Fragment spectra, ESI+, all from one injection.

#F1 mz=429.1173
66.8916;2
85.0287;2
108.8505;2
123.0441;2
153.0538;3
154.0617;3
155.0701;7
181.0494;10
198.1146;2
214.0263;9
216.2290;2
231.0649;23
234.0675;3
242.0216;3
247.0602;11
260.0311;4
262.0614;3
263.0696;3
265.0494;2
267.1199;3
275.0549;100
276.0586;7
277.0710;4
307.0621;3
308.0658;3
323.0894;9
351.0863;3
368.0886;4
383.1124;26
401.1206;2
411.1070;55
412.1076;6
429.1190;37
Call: Ion C22H21O9+, likely [M+H]+ of C22H20O9; structure open. Confidence 0.83. tR 321 s.
Possible structures for C22H22O10 [M+H-H2O]+ (probability): COc1cc(C2c3c(cc(OC)c(O)c3OC)C=C(C(=O)O)C2C(=O)O)cc(OC)c1O (0.18); something else (0.82)
Peak assignments: m/z 155.0701 C8H11O3+; m/z 181.0494 C9H9O4+; m/z 231.0649 C13H11O4+; m/z 247.0602 C13H11O5+; m/z 275.0549 C14H11O6+; m/z 277.0710 C14H13O6+; m/z 383.1124 C21H19O7+ (loss of CH2O2); m/z 411.1070 C22H19O8+ (loss of H2O); m/z 429.1190 precursor

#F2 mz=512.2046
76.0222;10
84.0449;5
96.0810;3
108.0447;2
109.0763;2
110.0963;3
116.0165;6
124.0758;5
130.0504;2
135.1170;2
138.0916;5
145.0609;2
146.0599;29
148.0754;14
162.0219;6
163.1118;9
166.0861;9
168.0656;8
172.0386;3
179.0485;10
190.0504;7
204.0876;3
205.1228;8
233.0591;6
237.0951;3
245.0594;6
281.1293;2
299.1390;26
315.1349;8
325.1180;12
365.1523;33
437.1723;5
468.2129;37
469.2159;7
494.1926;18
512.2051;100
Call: Fragments with one fitting formula: 168.0656 C8H10NO3+, 163.1118 C11H15O+, 145.0609 C5H9N2O3+, 138.0916 C8H12NO+, 135.1170 C10H15+, 130.0504 C5H8NO3+, 124.0758 C7H10NO+, 110.0963 C7H12N+, 109.0763 C6H9N2+, 108.0447 C6H6NO+, 96.0810 C6H10N+, 84.0449 C4H6NO+. No formula scored well. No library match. tR 321 s.

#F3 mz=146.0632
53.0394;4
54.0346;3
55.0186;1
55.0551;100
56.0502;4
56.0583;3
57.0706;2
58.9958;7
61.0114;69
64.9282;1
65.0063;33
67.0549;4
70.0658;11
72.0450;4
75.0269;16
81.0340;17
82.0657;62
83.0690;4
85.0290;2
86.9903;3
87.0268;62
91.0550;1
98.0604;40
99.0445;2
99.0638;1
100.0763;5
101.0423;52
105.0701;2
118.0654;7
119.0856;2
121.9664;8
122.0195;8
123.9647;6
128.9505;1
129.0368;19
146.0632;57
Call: Tentatively 5-methylsulfinylpentyl nitrile, C[S+]([O-])CCCCC#N (C6H11NOS, [M+H]+). Confidence 0.66. tR 319 s.
Possible structures for C6H11NOS [M+H]+ (probability): 5-methylsulfinylpentyl nitrile, C[S+]([O-])CCCCC#N (0.66); something else (0.34)
Peak assignments: m/z 53.0394 C4H5+ (loss of C2H7NOS); m/z 55.0551 C4H7+ (loss of C2H5NOS); m/z 58.9958 C2H3S+ (loss of C4H9NO); m/z 61.0114 C2H5S+ (loss of C4H7NO); m/z 65.0063 CH5OS+ (loss of C5H7N); m/z 67.0549 C5H7+ (loss of CH5NOS); m/z 70.0658 C4H8N+ (loss of C2H4OS); m/z 72.0450 C3H6NO+ (loss of C3H6S); m/z 75.0269 C3H7S+ (loss of C3H5NO); m/z 81.0340 C5H5O+ (loss of CH7NS); m/z 82.0657 C5H8N+ (loss of CH4OS); m/z 87.0268 C4H7S+ (loss of C2H5NO); m/z 98.0604 C5H8NO+ (loss of CH4S); m/z 100.0763 C5H10NO+ (loss of CH2S); m/z 101.0423 C5H9S+ (loss of CH3NO); m/z 129.0368 C6H9OS+ (loss of NH3); m/z 146.0632 precursor

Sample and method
Run type: pooled QC
Data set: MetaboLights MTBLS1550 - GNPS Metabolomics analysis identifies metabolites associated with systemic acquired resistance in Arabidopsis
